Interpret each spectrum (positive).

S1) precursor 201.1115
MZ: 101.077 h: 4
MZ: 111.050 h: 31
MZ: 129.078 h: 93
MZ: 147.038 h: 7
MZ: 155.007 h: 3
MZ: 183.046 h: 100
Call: Ion formula probably C10H17O4+. A better scan would help confirm this. Some main peaks are unassigned, so the spectrum may be mixed. Observed at 6.2 min.

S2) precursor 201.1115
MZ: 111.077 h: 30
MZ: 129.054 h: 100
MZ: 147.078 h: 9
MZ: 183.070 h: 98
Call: Ion formula probably C10H17O4+. A better scan would help confirm this. Some main peaks are unassigned, so the spectrum may be mixed. Observed at 5.1 min.

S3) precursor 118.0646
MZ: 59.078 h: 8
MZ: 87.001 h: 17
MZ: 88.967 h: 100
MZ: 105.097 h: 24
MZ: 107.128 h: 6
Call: Ion formula probably C8H8N+. A better scan would help confirm this. Some main peaks are unassigned, so the spectrum may be mixed. Observed at 8.7 min.

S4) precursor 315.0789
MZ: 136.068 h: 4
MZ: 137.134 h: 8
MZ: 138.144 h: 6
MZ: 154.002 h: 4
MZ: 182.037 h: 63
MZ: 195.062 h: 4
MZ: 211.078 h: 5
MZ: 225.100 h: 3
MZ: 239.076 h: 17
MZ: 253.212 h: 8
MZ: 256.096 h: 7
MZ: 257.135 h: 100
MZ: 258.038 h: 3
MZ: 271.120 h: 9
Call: Ion formula probably C10H16N2NaO8+. A better scan would help confirm this. Some main peaks are unassigned, so the spectrum may be mixed. Observed at 4.3 min.

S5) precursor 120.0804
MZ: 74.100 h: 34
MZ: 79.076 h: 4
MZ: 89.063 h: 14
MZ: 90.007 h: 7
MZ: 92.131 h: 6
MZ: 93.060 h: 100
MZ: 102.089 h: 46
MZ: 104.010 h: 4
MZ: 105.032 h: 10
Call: Ion formula probably C8H10N+. A better scan would help confirm this. Some main peaks are unassigned, so the spectrum may be mixed. Observed at 7.7 min.

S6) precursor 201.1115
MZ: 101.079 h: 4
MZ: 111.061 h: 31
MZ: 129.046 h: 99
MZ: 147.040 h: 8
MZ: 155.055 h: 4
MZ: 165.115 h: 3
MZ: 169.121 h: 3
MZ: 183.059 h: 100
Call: Ion formula probably C10H17O4+. A better scan would help confirm this. Some main peaks are unassigned, so the spectrum may be mixed. Observed at 7.7 min.

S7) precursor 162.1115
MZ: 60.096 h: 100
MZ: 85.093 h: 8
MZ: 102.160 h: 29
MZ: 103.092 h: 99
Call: Ion formula probably C7H16NO3+. A better scan would help confirm this. Some main peaks are unassigned, so the spectrum may be mixed. Observed at 2.0 min.

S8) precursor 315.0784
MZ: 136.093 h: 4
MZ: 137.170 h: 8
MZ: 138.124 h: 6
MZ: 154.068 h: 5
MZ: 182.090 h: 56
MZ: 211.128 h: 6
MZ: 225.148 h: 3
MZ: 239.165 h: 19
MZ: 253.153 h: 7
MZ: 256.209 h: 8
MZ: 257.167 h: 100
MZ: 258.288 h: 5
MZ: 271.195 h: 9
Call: Ion formula probably C10H16N2NaO8+. A better scan would help confirm this. Some main peaks are unassigned, so the spectrum may be mixed. Observed at 2.0 min.

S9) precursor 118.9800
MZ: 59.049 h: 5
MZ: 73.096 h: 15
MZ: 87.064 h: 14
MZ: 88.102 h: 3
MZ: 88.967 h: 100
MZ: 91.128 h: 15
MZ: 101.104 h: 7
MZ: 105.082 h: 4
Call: Reads as inorganic or metal-containing ion. A better scan would help confirm this. Observed at 8.5 min.

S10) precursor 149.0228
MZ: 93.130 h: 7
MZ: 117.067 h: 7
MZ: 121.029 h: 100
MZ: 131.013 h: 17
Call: Ion formula probably C8H5O3+. Observed at 6.0 min.
Peak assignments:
121.029 C7H5O2+ (CO lost)

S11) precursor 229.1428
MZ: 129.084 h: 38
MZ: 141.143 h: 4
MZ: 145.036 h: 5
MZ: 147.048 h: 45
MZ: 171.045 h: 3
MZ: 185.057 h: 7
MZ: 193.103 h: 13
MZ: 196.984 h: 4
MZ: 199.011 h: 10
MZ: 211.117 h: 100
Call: Ion formula probably C12H21O4+. A better scan would help confirm this. Some main peaks are unassigned, so the spectrum may be mixed. Observed at 8.4 min.

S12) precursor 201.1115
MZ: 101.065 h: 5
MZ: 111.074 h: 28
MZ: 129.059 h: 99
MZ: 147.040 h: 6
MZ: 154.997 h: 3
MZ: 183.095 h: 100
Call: Ion formula probably C10H17O4+. A better scan would help confirm this. Some main peaks are unassigned, so the spectrum may be mixed. Observed at 6.9 min.

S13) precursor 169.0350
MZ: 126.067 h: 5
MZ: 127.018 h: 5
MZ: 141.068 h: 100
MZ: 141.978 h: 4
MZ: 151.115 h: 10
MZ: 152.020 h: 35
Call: Ion formula probably C5H5N4O3+. A better scan would help confirm this. Some main peaks are unassigned, so the spectrum may be mixed. Observed at 3.7 min.

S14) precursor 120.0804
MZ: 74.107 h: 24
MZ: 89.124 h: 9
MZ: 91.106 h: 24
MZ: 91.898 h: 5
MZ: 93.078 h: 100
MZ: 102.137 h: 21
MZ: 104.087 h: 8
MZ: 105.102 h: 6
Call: Ion formula probably C8H10N+. A better scan would help confirm this. Some main peaks are unassigned, so the spectrum may be mixed. Observed at 8.3 min.

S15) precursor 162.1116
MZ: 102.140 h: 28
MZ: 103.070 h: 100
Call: Ion formula probably C7H16NO3+. A better scan would help confirm this. Some main peaks are unassigned, so the spectrum may be mixed. Observed at 2.2 min.

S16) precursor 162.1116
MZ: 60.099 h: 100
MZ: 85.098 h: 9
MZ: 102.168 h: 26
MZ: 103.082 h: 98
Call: Ion formula probably C7H16NO3+. A better scan would help confirm this. Some main peaks are unassigned, so the spectrum may be mixed. Observed at 2.1 min.

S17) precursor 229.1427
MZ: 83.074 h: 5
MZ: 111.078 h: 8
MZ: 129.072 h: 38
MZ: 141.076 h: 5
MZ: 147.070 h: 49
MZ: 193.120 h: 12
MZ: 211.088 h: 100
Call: Ion formula probably C12H21O4+. A better scan would help confirm this. Some main peaks are unassigned, so the spectrum may be mixed. Observed at 7.7 min.

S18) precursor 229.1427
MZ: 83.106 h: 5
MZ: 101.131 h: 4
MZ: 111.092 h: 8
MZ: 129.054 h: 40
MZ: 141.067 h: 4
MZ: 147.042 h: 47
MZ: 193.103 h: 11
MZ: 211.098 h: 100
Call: Ion formula probably C12H21O4+. A better scan would help confirm this. Some main peaks are unassigned, so the spectrum may be mixed. Observed at 7.0 min.

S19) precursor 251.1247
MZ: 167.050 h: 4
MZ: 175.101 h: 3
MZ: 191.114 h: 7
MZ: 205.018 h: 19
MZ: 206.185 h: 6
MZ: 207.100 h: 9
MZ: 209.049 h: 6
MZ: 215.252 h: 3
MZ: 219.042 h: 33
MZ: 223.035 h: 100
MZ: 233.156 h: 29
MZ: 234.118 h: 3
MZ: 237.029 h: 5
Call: Ion formula probably C12H20NaO4+. This ion alone may not settle the call. Some main peaks are unassigned, so the spectrum may be mixed. Observed at 8.6 min.

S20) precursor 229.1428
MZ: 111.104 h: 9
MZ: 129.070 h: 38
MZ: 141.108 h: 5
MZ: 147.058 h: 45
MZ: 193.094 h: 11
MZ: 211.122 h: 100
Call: Ion formula C12H21O4+; adduct and structure open. A better scan would help confirm this. Some main peaks are unassigned, so the spectrum may be mixed. Observed at 7.3 min.

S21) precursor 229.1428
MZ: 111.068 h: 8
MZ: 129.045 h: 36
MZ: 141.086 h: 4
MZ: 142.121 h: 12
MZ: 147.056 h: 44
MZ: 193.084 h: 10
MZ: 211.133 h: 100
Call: Ion formula probably C12H21O4+. A better scan would help confirm this. Observed at 5.0 min.

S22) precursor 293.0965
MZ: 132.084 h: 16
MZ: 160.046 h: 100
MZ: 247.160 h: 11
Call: Ion formula C10H17N2O8+; adduct and structure open. A better scan would help confirm this. Observed at 2.0 min.

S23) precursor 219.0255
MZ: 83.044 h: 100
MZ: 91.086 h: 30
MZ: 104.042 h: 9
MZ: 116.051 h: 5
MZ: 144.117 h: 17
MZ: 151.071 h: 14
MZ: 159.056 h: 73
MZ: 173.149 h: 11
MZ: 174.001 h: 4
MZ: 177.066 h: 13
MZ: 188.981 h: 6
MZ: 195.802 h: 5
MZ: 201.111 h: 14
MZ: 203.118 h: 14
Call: Reads as inorganic or metal-containing ion. A better scan would help confirm this. Observed at 2.0 min.

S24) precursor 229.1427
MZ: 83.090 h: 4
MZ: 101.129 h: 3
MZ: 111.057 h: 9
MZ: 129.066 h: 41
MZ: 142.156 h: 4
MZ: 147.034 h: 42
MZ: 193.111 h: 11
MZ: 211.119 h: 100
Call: Ion formula probably C12H21O4+. A better scan would help confirm this. Some main peaks are unassigned, so the spectrum may be mixed. Observed at 6.2 min.

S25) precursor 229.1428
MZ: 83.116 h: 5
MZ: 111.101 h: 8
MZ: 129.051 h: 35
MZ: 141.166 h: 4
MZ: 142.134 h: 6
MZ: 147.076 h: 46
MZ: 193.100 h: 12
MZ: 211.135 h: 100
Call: Ion formula probably C12H21O4+. Observed at 5.7 min.

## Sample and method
Acquired on: LTQ Orbitrap Velos (Thermo Scientific)
Study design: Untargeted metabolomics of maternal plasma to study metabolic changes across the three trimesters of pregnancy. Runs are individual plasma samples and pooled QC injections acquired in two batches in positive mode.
This injection: run type: pooled QC
Study: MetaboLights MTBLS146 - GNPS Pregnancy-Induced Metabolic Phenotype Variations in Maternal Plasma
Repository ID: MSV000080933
